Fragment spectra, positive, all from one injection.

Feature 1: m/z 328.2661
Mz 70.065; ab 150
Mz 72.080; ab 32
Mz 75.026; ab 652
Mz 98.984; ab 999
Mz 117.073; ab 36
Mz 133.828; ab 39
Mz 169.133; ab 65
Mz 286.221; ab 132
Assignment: Small ions: 70.065 C4H8N+. Often a marker: 70.065 (proline immonium); isomers are possible. Formula: undetermined. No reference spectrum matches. Observed at 182 s.

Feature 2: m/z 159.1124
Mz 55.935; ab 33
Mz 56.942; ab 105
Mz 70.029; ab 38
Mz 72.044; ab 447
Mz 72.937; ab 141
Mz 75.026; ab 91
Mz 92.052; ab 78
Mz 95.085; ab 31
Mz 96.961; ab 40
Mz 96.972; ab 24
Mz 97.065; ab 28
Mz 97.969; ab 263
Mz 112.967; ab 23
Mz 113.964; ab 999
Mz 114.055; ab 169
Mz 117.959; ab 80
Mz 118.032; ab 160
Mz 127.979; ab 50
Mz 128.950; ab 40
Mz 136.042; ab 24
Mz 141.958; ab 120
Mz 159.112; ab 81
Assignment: Precursor loses C2H7N to 114.055. Tentative composition C7H15N2O2+. This spectrum alone may not be enough to confirm it. Some main peaks are unassigned, so the spectrum may be mixed. Observed at 189 s.

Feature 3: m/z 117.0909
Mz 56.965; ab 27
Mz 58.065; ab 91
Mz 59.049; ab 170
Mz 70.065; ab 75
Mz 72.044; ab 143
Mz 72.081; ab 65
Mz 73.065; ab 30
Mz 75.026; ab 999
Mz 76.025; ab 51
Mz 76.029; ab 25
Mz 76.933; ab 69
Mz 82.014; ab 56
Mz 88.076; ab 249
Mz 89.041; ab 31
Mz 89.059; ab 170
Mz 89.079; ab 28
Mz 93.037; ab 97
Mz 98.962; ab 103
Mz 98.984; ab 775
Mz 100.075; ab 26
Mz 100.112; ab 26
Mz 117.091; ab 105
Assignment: Precursor loses C2H4 to 89.059. Likely formula C6H12O2 ([M+H]+, ion C6H13O2+). Some main peaks are unassigned, so the spectrum may be mixed. Observed at 191 s.

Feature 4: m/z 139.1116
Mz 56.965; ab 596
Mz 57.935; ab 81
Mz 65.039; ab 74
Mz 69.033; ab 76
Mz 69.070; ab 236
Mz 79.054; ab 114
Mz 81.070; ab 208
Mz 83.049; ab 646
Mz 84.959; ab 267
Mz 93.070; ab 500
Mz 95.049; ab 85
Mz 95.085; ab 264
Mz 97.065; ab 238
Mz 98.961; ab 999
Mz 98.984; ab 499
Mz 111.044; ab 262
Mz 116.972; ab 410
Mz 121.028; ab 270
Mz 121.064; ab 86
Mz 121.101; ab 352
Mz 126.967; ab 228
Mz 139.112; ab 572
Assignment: Precursor loses H2O to 121.101, C3H6 to 97.065, C2H6O to 93.070, C4H8 to 83.049. Composition C9H15O+; not identified further. Observed at 174 s.

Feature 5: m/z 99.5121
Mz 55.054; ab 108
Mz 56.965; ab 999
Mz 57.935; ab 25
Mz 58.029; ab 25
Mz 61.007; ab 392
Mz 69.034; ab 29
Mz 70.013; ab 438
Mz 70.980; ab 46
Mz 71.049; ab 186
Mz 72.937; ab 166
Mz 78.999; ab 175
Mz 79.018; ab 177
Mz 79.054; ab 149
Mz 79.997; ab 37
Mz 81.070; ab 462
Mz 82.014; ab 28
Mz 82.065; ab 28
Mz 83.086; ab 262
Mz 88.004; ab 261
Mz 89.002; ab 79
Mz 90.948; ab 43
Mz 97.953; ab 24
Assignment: Formula: undetermined. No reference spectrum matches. Observed at 178 s.

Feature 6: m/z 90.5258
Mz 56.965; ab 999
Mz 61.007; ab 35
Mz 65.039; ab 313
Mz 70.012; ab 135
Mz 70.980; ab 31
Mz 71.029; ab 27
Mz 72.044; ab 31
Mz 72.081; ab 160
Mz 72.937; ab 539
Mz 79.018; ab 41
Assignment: Formula: undetermined. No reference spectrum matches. Observed at 189 s.

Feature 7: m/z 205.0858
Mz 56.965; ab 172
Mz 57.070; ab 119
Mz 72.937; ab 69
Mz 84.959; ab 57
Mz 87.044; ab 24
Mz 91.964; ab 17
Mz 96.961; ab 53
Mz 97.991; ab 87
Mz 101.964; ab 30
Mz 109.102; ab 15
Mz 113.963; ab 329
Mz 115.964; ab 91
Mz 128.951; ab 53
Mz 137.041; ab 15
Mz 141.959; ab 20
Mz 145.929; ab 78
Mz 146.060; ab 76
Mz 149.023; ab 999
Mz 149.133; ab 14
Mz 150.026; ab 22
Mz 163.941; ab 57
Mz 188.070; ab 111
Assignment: Precursor loses C4H8 to 149.023. Tentatively Monobutyl phthalate, CCCCOC(=O)c1ccccc1C(=O)O or a related isomer (C12H14O4, [M+H-H2O]+). Observed at 192 s.
Ranked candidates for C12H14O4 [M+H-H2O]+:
  Monobutyl phthalate, CCCCOC(=O)c1ccccc1C(=O)O: 26%
  not listed: 74%

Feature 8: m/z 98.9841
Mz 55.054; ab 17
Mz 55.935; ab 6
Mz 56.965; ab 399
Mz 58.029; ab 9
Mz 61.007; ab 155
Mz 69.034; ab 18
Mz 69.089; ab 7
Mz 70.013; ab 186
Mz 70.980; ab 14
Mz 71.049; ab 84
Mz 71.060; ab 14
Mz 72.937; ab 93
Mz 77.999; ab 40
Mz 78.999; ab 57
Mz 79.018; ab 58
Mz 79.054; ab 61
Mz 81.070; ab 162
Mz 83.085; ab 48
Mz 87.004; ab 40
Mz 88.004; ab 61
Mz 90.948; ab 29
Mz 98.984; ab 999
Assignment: Composition H4O4P+; not identified further. May be an in-source fragment. Observed at 176 s.

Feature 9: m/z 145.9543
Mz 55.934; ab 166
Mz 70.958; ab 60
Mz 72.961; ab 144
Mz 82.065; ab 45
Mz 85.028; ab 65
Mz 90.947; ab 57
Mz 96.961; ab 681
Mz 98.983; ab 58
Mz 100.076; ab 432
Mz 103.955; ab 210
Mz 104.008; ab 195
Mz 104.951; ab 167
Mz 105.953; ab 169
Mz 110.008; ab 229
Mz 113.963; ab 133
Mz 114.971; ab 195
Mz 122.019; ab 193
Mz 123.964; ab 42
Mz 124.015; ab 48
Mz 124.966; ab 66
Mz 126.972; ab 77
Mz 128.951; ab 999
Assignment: Likely inorganic or metal-containing ion. Observed at 176 s.

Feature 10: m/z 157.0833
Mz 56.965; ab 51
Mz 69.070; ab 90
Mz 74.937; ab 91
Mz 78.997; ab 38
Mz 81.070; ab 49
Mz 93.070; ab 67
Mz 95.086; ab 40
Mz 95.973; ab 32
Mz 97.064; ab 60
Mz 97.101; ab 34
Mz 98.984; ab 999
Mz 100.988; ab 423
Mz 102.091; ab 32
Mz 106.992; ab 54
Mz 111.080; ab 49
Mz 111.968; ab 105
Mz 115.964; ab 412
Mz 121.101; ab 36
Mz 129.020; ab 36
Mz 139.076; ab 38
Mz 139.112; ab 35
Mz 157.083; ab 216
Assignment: Tentative composition C6H14NaO3+. A better scan would help confirm this. Some main peaks are unassigned, so the spectrum may be mixed. Observed at 190 s.

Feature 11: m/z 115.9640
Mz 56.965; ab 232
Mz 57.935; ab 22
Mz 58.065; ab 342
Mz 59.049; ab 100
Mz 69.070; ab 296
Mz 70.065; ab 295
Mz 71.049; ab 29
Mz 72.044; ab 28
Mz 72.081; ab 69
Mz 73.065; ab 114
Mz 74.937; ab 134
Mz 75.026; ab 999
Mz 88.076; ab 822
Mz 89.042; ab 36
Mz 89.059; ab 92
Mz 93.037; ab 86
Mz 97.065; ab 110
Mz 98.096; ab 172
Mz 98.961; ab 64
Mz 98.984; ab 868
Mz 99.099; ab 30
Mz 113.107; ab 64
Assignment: Formula: undetermined. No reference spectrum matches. Observed at 184 s.

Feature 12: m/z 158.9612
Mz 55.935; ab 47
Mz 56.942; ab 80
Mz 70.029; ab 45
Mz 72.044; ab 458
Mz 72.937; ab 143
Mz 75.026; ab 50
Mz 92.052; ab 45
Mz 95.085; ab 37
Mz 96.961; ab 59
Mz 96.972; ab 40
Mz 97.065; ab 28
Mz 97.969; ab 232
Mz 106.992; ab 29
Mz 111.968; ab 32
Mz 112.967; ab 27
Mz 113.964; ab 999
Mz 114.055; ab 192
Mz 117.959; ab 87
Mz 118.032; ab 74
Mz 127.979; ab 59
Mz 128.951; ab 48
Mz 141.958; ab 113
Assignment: Likely inorganic or metal-containing ion. Observed at 192 s.

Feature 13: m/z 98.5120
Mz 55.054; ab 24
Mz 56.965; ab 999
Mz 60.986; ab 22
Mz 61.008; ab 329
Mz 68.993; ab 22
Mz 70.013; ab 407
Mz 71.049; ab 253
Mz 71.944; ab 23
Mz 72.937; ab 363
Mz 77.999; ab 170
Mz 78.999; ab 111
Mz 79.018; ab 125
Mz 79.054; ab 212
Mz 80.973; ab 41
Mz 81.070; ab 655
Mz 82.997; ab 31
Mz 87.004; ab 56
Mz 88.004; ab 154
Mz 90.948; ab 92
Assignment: Formula: undetermined. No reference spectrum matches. Observed at 178 s.

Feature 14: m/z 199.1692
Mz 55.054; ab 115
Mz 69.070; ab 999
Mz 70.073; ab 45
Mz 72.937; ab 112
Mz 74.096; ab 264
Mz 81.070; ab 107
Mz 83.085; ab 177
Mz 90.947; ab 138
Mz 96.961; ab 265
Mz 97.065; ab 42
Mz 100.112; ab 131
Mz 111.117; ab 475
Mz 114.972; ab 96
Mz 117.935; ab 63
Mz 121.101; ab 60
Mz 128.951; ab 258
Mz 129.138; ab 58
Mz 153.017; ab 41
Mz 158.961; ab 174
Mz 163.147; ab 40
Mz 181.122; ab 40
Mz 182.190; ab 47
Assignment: Likely formula C12H22O2 ([M+H]+, ion C12H23O2+). A better scan would help confirm this. Observed at 177 s.

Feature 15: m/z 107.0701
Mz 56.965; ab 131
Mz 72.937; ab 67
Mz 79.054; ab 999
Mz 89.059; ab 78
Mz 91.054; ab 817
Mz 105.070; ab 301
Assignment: Composition C4H11O3+; not identified further. A better scan would help confirm this. Some main peaks are unassigned, so the spectrum may be mixed. Observed at 187 s.

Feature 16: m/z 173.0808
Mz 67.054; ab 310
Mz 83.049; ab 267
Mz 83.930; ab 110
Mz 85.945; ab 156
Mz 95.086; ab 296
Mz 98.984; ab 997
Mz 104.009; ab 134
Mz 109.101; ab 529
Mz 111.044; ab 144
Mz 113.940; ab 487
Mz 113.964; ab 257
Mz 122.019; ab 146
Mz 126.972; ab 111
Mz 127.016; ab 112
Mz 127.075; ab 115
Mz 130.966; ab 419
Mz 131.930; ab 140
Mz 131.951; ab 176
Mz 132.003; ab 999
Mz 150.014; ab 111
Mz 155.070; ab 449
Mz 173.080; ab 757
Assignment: Precursor loses H2O to 155.070, CH2O2 to 127.075. Tentative composition C8H13O4+. May be an in-source fragment. Some main peaks are unassigned, so the spectrum may be mixed. Observed at 178 s.

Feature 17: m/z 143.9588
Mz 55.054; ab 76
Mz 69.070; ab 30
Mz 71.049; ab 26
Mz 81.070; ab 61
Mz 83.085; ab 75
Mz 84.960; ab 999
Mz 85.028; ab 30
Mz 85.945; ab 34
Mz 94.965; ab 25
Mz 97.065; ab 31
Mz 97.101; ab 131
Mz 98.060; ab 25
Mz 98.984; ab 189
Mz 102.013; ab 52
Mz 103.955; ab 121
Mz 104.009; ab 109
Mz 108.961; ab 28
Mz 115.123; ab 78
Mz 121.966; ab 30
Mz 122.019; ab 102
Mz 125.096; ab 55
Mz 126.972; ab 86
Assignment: Formula: undetermined. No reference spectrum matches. Observed at 193 s.

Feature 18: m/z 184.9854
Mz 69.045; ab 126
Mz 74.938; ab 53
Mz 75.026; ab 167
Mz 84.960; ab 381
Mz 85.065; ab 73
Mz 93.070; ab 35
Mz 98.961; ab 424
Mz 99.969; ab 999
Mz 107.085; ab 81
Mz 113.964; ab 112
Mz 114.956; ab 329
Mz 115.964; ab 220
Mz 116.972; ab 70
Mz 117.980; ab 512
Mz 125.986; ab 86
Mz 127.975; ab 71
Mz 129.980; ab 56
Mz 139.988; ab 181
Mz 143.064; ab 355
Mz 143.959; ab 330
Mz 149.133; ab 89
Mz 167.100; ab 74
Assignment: Likely inorganic or metal-containing ion. Observed at 177 s.

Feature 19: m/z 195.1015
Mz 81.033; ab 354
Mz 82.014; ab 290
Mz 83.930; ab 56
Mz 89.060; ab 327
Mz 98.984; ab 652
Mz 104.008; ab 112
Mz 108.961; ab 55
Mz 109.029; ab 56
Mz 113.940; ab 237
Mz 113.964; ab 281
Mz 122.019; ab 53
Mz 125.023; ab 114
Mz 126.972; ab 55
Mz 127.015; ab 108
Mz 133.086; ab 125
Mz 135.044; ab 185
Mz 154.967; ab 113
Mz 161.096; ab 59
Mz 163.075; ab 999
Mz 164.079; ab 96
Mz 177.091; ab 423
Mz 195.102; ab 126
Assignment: Precursor loses H2O to 177.091, CH4O to 163.075. Likely formula C11H14O3 ([M+H]+, ion C11H15O3+). Observed at 178 s.

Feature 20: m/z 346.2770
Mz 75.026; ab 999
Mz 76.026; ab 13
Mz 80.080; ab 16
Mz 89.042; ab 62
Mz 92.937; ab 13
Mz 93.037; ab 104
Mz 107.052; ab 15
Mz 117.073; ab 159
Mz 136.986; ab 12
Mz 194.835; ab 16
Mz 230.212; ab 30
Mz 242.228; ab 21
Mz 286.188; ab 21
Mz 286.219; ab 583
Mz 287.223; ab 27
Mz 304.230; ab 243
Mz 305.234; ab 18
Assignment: Precursor loses C3H6 to 304.230. Ranked ion formulas (unconfirmed): C19H40NO2S+ (75% of fragment height). The first would be C19H39NO2S as [M+H]+. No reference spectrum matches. Observed at 178 s.

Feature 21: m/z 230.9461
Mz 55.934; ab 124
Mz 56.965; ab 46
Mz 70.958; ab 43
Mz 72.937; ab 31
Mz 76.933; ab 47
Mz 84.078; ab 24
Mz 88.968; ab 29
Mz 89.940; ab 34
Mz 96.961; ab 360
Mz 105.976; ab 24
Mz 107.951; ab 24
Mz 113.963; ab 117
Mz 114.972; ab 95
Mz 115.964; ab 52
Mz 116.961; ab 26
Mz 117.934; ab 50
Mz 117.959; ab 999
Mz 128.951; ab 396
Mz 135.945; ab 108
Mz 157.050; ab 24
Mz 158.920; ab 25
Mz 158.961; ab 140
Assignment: Likely inorganic or metal-containing ion. Observed at 181 s.

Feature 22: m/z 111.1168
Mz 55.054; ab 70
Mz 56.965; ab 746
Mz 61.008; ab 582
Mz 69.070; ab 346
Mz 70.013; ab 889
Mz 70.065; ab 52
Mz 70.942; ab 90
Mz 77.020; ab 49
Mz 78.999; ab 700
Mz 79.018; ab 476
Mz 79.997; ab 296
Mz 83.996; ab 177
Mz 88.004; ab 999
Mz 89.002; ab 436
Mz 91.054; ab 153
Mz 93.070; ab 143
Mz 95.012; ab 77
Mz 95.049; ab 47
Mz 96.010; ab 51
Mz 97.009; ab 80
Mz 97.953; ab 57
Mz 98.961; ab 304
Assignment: Precursor loses C3H6 to 69.070. Tentative composition C8H15+. May be an in-source fragment. Some main peaks are unassigned, so the spectrum may be mixed. Observed at 179 s.

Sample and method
Listed for the study as a whole: Aspergillaceae sp., Meruliaceae sp.
Acquired on: Q Exactive Plus
Study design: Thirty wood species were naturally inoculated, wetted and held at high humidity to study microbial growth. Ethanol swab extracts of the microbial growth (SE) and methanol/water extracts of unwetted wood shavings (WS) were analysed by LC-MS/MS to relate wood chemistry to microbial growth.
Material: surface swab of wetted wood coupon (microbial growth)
Method: reverse phase LC-MS/MS, Q Exactive Plus
Extract: ethanol swab extract
Study: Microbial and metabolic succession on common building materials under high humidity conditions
